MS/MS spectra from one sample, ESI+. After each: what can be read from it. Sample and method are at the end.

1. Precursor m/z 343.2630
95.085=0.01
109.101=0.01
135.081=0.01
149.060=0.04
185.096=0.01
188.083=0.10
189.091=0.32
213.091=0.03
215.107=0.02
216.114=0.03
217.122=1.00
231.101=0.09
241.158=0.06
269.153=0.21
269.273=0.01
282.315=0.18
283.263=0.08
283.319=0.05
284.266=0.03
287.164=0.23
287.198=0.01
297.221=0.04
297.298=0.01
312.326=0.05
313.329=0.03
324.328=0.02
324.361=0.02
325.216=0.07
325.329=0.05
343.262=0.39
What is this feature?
Formula candidates: C23H35O2+, score 0.17. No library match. It comes off at 25.5 min.

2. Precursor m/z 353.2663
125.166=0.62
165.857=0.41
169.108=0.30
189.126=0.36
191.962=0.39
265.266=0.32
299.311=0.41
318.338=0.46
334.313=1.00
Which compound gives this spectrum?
Tentative composition C19H38NaO4+. Another ion of the same compound would help confirm this. It comes off at 25.8 min.

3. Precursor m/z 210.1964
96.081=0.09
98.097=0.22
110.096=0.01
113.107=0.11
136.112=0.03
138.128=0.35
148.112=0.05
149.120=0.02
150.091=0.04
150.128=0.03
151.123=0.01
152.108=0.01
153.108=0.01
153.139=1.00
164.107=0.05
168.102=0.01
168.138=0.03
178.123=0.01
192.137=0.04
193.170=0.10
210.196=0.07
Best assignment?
C12H24N3+; most likely C12H23N3 as [M+H]+. No structure assigned. (p = 0.85). It comes off at 25.8 min.
Peak formulas, by exact mass: 210.196 C12H24N3+ precursor | 193.170 C12H21N2+ (loss of NH3) | 153.139 C9H17N2+ (loss of C3H7N) | 138.128 C9H16N+ (loss of C3H8N2) | 113.107 C6H13N2+ (loss of C6H11N) | 98.097 C6H12N+ | 96.081 C6H10N+

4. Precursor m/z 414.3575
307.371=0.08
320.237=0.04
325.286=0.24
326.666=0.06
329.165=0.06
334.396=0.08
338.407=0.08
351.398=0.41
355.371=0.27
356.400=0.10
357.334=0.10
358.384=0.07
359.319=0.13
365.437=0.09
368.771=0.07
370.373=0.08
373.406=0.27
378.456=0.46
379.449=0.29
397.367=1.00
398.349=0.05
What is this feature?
Tentative composition C24H48NO4+. Much of the strong signal is not assigned to this ion. It comes off at 26.4 min.

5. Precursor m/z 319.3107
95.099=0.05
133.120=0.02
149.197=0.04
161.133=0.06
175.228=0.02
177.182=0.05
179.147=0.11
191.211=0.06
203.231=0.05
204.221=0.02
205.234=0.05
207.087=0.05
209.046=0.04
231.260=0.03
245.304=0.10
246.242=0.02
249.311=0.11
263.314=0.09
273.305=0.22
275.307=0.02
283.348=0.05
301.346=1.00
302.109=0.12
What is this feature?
Mass differences fit CH2O2 to 273.305. Low-mass fragments fit 161.133 C12H17+. No formula scored well. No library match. It comes off at 27.0 min.

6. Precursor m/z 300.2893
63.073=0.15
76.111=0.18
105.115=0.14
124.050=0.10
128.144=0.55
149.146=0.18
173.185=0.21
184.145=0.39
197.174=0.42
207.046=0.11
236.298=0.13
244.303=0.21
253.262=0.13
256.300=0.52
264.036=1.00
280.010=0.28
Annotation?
C18H38NO2+; most likely C18H37NO2 as [M+H]+. No structure assigned. Much of the strong signal is not assigned to this ion. It comes off at 27.5 min.

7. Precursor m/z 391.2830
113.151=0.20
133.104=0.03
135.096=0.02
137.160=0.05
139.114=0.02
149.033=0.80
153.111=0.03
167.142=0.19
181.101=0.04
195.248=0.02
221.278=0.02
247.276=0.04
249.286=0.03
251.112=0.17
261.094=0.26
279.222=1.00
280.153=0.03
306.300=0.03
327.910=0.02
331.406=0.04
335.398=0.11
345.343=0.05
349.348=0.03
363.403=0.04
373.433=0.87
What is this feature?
Ion formula C24H39O4+; adduct and structure open. This scan alone may not settle the call. Much of the strong signal is not assigned to this ion. It comes off at 29.1 min.

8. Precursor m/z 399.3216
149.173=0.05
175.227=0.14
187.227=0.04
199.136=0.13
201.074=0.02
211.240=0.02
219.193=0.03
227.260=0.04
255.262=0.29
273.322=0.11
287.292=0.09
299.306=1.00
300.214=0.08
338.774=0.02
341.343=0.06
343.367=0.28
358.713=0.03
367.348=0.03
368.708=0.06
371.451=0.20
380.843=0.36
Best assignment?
Tentative composition C27H43O2+. This scan alone may not settle the call. Much of the strong signal is not assigned to this ion. It comes off at 29.4 min.

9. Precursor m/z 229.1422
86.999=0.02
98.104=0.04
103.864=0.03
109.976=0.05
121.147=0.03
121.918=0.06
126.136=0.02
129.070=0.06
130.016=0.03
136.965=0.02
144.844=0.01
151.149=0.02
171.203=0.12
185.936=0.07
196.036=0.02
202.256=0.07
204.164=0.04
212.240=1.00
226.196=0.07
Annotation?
Tentative composition C12H21O4+. This scan alone may not settle the call. Much of the strong signal is not assigned to this ion. It comes off at 29.6 min.

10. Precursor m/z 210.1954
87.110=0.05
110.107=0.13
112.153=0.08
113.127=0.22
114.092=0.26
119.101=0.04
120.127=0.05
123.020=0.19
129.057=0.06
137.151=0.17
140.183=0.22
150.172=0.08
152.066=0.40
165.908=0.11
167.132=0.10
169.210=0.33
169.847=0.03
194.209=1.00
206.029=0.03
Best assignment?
Ion formula C12H24N3+; adduct and structure open. This scan alone may not settle the call. Much of the strong signal is not assigned to this ion. It comes off at 29.6 min.

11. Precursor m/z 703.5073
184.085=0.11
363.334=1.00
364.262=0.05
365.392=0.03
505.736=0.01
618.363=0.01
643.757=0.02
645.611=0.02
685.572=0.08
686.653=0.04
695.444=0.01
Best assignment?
Ion formula C40H72NaO8+; adduct and structure open. Another ion of the same compound would help confirm this. Much of the strong signal is not assigned to this ion. It comes off at 29.7 min.

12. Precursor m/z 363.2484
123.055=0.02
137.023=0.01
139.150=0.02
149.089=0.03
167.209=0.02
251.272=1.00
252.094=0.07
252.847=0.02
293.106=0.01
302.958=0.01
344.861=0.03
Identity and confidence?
[M+Na]+ of C20H36O4, probably Bis(2-ethylhexyl), CCCCC(CC)COC(=O)C=CC(=O)OCC(CC)CCCC. Class: Fatty Acyls. This scan alone may not settle the call. (p = 0.71). It comes off at 29.7 min.
Peak formulas, by exact mass: 251.272 C18H35+
Structure candidates for C20H36O4 [M+Na]+, most likely first: Bis(2-ethylhexyl), CCCCC(CC)COC(=O)C=CC(=O)OCC(CC)CCCC (0.71) | 2-Butenedioic acid (2Z)-, dioctyl ester, CCCCCCCCOC(=O)C=CC(=O)OCCCCCCCC (0.06) | bis(6-methylheptyl) (Z)-but-2-enedioate, CC(C)CCCCCOC(=O)C=CC(=O)OCCCCCC(C)C (0.03) | other (0.20)

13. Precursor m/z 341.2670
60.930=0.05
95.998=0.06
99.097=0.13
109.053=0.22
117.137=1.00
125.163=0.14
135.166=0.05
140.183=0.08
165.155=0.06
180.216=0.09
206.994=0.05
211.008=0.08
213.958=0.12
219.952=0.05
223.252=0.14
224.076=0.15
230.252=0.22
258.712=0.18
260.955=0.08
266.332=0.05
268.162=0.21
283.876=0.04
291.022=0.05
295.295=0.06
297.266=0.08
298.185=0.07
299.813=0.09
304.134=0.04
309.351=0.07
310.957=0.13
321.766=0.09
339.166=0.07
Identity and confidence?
Tentative composition C20H37O4+. This scan alone may not settle the call. Much of the strong signal is not assigned to this ion. It comes off at 29.8 min.

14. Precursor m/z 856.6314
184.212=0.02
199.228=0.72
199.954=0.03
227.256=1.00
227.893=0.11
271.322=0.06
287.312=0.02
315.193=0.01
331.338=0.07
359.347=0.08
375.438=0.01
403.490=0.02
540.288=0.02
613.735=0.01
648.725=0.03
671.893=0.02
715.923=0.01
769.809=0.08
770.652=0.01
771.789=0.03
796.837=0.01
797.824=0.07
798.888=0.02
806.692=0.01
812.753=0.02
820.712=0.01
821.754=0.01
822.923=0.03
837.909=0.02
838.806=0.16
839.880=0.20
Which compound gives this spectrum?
Tentative composition C44H90NO14+. This scan alone may not settle the call. Much of the strong signal is not assigned to this ion. It comes off at 30.0 min.

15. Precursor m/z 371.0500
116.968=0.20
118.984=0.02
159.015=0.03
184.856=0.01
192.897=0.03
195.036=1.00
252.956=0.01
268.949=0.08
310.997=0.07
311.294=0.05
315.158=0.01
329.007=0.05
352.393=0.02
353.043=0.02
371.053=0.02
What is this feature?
Formula candidates: C12H16N2NaO8S+, score 0.24. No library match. It comes off at 30.1 min.

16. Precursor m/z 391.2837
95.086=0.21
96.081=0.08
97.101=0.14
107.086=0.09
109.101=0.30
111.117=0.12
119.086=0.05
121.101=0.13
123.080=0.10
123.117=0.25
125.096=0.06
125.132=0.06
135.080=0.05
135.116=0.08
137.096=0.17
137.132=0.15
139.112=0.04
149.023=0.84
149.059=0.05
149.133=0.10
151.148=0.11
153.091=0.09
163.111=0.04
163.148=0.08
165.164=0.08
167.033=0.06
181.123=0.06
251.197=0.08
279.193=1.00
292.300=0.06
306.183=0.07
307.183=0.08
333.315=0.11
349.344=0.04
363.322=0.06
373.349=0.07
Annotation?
Tentative composition C24H39O4+. (p = 0.86). It comes off at 30.6 min.
Peak formulas, by exact mass: 181.123 C11H17O2+ | 167.033 C8H7O4+ | 165.164 C12H21+ | 163.148 C12H19+ | 163.111 C11H15O+ | 153.091 C9H13O2+ | 151.148 C11H19+ | 149.133 C11H17+ | 149.059 C9H9O2+ | 149.023 C8H5O3+ | 139.112 C9H15O+ | 137.132 C10H17+ | 137.096 C9H13O+ | 135.116 C10H15+ | 135.080 C9H11O+ | 125.132 C9H17+ | 125.096 C8H13O+ | 123.117 C9H15+ | 123.080 C8H11O+ | 121.101 C9H13+ | 119.086 C9H11+ | 111.117 C8H15+ | 109.101 C8H13+ | 107.086 C8H11+ | 97.101 C7H13+ | 95.086 C7H11+

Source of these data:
Organism or sample type: Homo sapiens
Acquired on: LTQ Orbitrap Velos
Time: 48 h
Method: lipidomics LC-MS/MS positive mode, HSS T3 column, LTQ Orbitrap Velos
Material: primary human airway epithelial cells
Treatment: mock infection
Title: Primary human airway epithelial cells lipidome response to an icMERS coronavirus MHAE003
